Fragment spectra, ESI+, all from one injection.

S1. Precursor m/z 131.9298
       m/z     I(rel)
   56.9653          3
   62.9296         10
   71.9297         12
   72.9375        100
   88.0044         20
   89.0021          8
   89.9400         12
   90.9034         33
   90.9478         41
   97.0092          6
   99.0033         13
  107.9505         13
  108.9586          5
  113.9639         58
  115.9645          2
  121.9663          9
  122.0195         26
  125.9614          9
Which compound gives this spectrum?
Reads as inorganic or metal-containing ion. Observed at 299 s.

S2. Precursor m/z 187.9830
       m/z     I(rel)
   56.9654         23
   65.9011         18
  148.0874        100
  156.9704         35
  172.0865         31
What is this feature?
No annotation. Observed at 484 s.

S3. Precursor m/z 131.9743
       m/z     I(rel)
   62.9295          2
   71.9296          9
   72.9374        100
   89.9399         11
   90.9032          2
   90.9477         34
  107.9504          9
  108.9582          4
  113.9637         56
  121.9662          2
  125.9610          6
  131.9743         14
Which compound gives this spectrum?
Reads as inorganic or metal-containing ion. Observed at 732 s.

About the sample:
Organism: Mus musculus
Mass spectrometer: Q Exactive
Preparation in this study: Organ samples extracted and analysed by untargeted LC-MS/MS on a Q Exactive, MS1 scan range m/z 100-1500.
Sample: sex: female; material: brain
Study: ABX 3D Mouse Plates 22-28
